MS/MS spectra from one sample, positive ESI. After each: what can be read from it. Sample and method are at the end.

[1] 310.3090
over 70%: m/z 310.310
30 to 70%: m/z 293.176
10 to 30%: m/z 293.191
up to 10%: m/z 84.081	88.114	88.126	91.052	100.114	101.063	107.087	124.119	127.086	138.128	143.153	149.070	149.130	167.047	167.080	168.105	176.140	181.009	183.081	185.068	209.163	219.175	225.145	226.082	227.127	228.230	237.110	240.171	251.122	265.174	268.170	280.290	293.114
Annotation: Low-mass fragments fit 138.128 C9H16N+, 84.081 C5H10N+. No formula scored well. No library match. tR 2.8 min.

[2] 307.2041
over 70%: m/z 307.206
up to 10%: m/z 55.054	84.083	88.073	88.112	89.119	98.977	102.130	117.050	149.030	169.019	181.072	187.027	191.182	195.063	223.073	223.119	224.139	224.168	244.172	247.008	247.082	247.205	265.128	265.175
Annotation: Low-mass fragments fit 88.112 C5H14N+, 55.054 C4H7+. No formula scored well. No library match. tR 2.7 min.

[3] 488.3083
over 70%: m/z 488.312 [C23H48NNaO6P+ precursor]
30 to 70%: m/z 445.269 [C21H43NaO6P+ (loss of C2H5N)]
10 to 30%: m/z 359.203	471.339
up to 10%: m/z 88.112 [C5H14N+]	102.129 [C6H16N+]	165.090	427.259 [C21H41NaO5P+ (loss of C2H7NO)]	470.326	471.315
Annotation: Ion formula probably C23H48NNaO6P+. This scan alone may not settle the call. (p = 0.64). tR 2.9 min.

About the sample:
Source: Mus musculus
Study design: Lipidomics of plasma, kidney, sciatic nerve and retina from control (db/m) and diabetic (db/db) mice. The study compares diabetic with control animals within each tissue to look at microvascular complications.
Run details: genotype: db/m; enos background: +/+; health: control; material: retina
Study: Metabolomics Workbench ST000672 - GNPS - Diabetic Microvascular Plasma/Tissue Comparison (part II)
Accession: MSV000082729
